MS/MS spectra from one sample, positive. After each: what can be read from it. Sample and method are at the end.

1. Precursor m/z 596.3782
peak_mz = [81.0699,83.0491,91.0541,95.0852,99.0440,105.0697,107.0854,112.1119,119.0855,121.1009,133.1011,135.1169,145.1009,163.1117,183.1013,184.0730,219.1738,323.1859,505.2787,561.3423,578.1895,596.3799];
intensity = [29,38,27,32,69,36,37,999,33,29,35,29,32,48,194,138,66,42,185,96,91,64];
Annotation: Fragments with one fitting formula: 112.1119 C7H14N+, 99.0440 C5H7O2+. Observed at 10.3 min.

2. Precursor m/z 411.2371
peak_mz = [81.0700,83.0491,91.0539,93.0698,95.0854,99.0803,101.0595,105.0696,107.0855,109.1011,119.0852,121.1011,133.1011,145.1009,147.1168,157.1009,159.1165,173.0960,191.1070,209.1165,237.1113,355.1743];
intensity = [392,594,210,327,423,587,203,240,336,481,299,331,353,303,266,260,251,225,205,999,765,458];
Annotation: Fragments with one fitting formula: 159.1165 C12H15+, 157.1009 C12H13+, 147.1168 C11H15+, 121.1011 C9H13+, 119.0852 C9H11+, 109.1011 C8H13+, 107.0855 C8H11+, 105.0696 C8H9+, 101.0595 C5H9O2+, 99.0803 C6H11O+, 95.0854 C7H11+, 93.0698 C7H9+, 91.0539 C7H7+, 83.0491 C5H7O+, 81.0700 C6H9+. Commonly read as 91.0539 (benzyl or tropylium), though other structures fit. Observed at 10.4 min.

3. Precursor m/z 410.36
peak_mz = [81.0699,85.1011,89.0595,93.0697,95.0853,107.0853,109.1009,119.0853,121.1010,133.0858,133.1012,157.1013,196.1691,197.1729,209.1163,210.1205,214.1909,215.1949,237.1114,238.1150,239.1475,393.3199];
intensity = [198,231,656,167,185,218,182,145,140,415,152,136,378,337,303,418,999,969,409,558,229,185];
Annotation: Fragments with one fitting formula: 157.1013 C12H13+, 121.1010 C9H13+, 119.0853 C9H11+, 109.1009 C8H13+, 107.0853 C8H11+, 95.0853 C7H11+, 93.0697 C7H9+, 89.0595 C4H9O2+, 85.1011 C6H13+, 81.0699 C6H9+. Commonly read as 89.0595 (polyethylene glycol unit), though other structures fit. Observed at 10.5 min.
